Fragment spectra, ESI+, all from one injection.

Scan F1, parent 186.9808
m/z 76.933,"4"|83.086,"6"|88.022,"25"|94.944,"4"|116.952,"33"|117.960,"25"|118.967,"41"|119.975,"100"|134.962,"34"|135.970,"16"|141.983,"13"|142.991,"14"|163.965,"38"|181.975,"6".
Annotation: Likely inorganic or metal-containing ion. RT = 13.7 min

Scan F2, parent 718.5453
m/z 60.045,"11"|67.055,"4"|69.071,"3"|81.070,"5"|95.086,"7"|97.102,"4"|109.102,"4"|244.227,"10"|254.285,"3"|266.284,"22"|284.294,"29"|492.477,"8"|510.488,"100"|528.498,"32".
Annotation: The ion is C39H76NO10+. RT = 13.7 min

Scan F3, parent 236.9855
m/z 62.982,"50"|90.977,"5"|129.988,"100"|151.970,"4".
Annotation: Likely inorganic or metal-containing ion. RT = 13.7 min

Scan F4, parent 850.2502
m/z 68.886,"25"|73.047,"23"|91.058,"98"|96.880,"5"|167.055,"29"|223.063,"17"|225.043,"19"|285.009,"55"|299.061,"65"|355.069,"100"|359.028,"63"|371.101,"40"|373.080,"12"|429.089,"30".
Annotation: Likely siloxane background ion. RT = 13.7 min

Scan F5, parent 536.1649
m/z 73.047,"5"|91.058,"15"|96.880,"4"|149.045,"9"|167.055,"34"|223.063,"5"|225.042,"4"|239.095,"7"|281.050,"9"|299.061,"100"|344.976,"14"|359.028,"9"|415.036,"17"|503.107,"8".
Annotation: Likely siloxane background ion. RT = 13.7 min

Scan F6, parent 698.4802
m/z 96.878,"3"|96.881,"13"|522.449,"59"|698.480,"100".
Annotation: The ion is C36H69NNaO10+. This ion alone may not settle the call. RT = 13.7 min

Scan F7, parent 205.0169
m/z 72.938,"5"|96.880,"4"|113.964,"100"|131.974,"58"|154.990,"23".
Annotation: Likely inorganic or metal-containing ion. RT = 13.8 min

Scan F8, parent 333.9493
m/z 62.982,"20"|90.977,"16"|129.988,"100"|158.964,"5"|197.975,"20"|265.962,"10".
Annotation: Likely inorganic or metal-containing ion. RT = 13.8 min

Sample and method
Source given for the study: environmental samples
Acquired on: QExactive+
Treatment: DOM plus medium algal extract (15 ug)
Material: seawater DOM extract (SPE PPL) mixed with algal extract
Data set: DOM LCMS Interlab Ring Trial - Lab 9
